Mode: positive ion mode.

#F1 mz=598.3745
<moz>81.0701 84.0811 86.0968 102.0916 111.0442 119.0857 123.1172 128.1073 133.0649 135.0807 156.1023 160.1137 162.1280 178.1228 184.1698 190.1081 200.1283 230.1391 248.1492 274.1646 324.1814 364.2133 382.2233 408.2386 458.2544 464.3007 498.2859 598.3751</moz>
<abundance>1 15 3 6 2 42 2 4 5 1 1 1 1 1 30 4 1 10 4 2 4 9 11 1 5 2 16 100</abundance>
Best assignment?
Ranked ion formulas (unconfirmed): C35H52NO7+ 0.83. Under C35H52NO7+: fragment formulas: 498.2859 C29H40NO6+, 464.3007 C26H42NO6+, 458.2544 C26H36NO6+, 382.2233 C20H32NO6+, 364.2133 C20H30NO5+, 324.1814 C17H26NO5+, 248.1492 C11H22NO5+, 230.1391 C11H20NO4+, 190.1081 C8H16NO4+, 184.1698 C11H22NO+, 133.0649 C9H9O+, 128.1073 C7H14NO+, 119.0857 C9H11+, 111.0442 C6H7O2+, 102.0916 C5H12NO+, 86.0968 C5H12N+, 84.0811 C5H10N+. RT 4.2 min.

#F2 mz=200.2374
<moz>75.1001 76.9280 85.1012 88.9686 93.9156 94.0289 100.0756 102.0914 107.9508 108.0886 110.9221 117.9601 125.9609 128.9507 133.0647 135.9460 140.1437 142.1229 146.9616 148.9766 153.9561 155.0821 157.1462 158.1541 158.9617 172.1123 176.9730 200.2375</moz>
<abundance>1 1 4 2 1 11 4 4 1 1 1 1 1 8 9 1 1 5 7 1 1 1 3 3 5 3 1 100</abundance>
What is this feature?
Best ion formula, uncertain: C13H30N+. The call may need more than this one scan. RT 4.2 min.

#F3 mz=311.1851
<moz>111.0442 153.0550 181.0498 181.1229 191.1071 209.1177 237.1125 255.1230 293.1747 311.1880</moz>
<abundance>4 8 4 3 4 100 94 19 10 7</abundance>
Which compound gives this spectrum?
Likely formula C17H26O5 ([M+H]+, ion C17H27O5+). Confidence 0.83. RT 4.2 min.
Annotated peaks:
m/z 311.1880 C17H27O5+ (precursor)
m/z 293.1747 C17H25O4+
m/z 255.1230 C13H19O5+
m/z 237.1125 C13H17O4+
m/z 209.1177 C12H17O3+
m/z 181.0498 C9H9O4+
m/z 153.0550 C8H9O3+

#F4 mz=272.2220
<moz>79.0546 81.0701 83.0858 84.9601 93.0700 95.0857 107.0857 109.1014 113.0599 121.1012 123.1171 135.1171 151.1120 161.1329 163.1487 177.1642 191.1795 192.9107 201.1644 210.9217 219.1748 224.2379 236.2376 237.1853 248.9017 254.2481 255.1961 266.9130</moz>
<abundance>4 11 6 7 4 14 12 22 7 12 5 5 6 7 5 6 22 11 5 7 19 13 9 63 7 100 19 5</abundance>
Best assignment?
Likely formula C15H26O3 ([M+NH4]+, ion C15H30NO3+). Confidence 0.97. RT 4.2 min.
Annotated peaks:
m/z 255.1961 C15H27O3+
m/z 237.1853 C15H25O2+
m/z 219.1748 C15H23O+
m/z 201.1644 C15H21+
m/z 191.1795 C14H23+
m/z 177.1642 C13H21+
m/z 163.1487 C12H19+
m/z 161.1329 C12H17+
m/z 135.1171 C10H15+
m/z 123.1171 C9H15+
m/z 121.1012 C9H13+
m/z 113.0599 C6H9O2+
m/z 109.1014 C8H13+
m/z 107.0857 C8H11+
m/z 95.0857 C7H11+
m/z 93.0700 C7H9+
m/z 83.0858 C6H11+
m/z 81.0701 C6H9+
m/z 79.0546 C6H7+

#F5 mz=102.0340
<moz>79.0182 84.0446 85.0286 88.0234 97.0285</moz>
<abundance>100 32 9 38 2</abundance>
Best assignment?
Unknown. RT 4.3 min.

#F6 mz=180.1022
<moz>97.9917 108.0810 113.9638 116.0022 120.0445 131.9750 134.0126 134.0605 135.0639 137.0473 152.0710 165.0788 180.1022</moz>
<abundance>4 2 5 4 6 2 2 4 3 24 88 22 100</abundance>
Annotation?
[M+H]+ of C10H13NO2; best candidate, uncertain: ethyl 4-(methylamino)benzoate, CCOC(=O)c1ccc(NC)cc1. Class: Benzene and substituted derivatives. Confidence 0.54. RT 4.3 min.
Chance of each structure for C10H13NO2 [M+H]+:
ethyl 4-(methylamino)benzoate, CCOC(=O)c1ccc(NC)cc1 0.54
other 0.46
Annotated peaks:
m/z 180.1022 C10H14NO2+ (precursor)
m/z 165.0788 C9H11NO2+•
m/z 152.0710 C8H10NO2+
m/z 137.0473 C7H7NO2+•
m/z 134.0605 C8H8NO+
m/z 120.0445 C7H6NO+

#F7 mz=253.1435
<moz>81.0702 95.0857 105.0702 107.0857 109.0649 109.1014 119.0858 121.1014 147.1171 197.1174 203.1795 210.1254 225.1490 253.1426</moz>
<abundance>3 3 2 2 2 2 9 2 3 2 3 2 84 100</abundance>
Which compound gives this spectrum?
Likely formula C14H20O4 ([M+H]+, ion C14H21O4+). Confidence 0.90. RT 4.3 min.
Annotated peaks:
m/z 253.1426 C14H21O4+ (precursor)
m/z 225.1490 C13H21O3+
m/z 119.0858 C9H11+

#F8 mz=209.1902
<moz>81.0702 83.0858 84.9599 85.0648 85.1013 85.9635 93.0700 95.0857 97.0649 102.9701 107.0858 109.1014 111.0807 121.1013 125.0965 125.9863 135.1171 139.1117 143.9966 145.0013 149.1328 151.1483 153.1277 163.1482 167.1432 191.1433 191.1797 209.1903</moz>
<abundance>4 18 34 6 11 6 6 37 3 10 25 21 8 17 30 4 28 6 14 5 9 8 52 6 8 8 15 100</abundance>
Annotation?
Composition C14H25O+; not identified further. Confidence 1.00. RT 4.3 min.
Chance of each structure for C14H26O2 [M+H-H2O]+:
2,4,7,9-Tetramethyl-5-decyne-4,7-diol, CC(C)CC(C)(O)C#CC(C)(O)CC(C)C 0.30
other 0.70
Annotated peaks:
m/z 209.1903 C14H25O+ (precursor)
m/z 191.1797 C14H23+
m/z 167.1432 C11H19O+
m/z 163.1482 C12H19+
m/z 153.1277 C10H17O+
m/z 151.1483 C11H19+
m/z 149.1328 C11H17+
m/z 139.1117 C9H15O+
m/z 135.1171 C10H15+
m/z 125.0965 C8H13O+
m/z 121.1013 C9H13+
m/z 111.0807 C7H11O+
m/z 109.1014 C8H13+
m/z 107.0858 C8H11+
m/z 97.0649 C6H9O+
m/z 95.0857 C7H11+
m/z 93.0700 C7H9+
m/z 85.1013 C6H13+
m/z 85.0648 C5H9O+
m/z 83.0858 C6H11+
m/z 81.0702 C6H9+

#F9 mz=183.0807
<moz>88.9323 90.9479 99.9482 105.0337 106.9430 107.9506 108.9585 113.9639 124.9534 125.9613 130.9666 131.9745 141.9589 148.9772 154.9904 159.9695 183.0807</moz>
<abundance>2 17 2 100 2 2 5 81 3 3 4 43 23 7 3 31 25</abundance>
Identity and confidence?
Likely Benzophenone, O=C(c1ccccc1)c1ccccc1 (C13H10O, [M+H]+). Some main peaks are unassigned, so the spectrum may be mixed. RT 4.4 min.

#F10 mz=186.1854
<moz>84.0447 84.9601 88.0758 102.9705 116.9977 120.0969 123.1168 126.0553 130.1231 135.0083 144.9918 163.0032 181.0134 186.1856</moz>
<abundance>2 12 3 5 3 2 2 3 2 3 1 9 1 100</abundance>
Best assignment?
Best ion formula, uncertain: C11H24NO+. RT 4.4 min.

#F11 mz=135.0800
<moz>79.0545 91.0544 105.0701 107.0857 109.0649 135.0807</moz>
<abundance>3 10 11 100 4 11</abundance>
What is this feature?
Likely formula C9H10O ([M+H]+, ion C9H11O+). Class: Benzene and substituted derivatives. Confidence 0.88. RT 4.4 min.
Chance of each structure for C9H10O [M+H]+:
3,4-Dimethylbenzaldehyde, Cc1ccc(C=O)cc1C 0.15
2,4-Dimethylbenzaldehyde, Cc1ccc(C=O)c(C)c1 0.07
3,5-Dimethylbenzaldehyde, Cc1cc(C)cc(C=O)c1 0.04
other 0.74
Annotated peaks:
m/z 135.0807 C9H11O+ (precursor)
m/z 109.0649 C7H9O+
m/z 107.0857 C8H11+
m/z 105.0701 C8H9+
m/z 91.0544 C7H7+

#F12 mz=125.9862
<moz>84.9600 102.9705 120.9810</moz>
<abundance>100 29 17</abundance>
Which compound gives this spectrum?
Probably not a sample metabolite as such: calcium adduct ion, CaC3H4NO2+. Confidence 0.65. RT 4.5 min.

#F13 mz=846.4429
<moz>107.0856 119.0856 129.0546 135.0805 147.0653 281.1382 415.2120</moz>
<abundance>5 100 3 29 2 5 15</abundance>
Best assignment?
[2M+NH4]+ of C24H30O6; a weak lead is Dimethyldibenzylidene sorbitol, Cc1ccc(C2OC3COC(c4ccc(C)c(C)c4)OC3C(C(O)CO)O2)cc1C or something close to it. Another ion of the same compound would help confirm this. Confidence 0.55. RT 4.5 min.
Annotated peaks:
m/z 415.2120 C24H31O6+
m/z 281.1382 C15H21O5+
m/z 135.0805 C9H11O+
m/z 119.0856 C9H11+
m/z 107.0856 C8H11+

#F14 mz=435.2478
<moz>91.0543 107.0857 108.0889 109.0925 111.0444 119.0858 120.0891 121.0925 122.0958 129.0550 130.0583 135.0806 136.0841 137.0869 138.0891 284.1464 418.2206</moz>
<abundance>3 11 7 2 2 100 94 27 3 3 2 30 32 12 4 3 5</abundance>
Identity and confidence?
Small ions: 135.0806 C9H11O+, 119.0858 C9H11+, 107.0857 C8H11+. RT 4.5 min.

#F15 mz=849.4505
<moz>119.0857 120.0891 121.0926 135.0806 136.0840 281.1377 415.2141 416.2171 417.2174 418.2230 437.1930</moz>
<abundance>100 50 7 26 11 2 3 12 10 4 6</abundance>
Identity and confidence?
Small ions: 135.0806 C9H11O+, 119.0857 C9H11+. RT 4.5 min.

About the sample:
Source: Homo sapiens
Instrument: Q Exactive
Extract: methanol-water (1:1)
Clinical group: no disease reported
Method: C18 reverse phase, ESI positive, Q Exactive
Material: tooth powder
Project: phase2 1000 teeth
MassIVE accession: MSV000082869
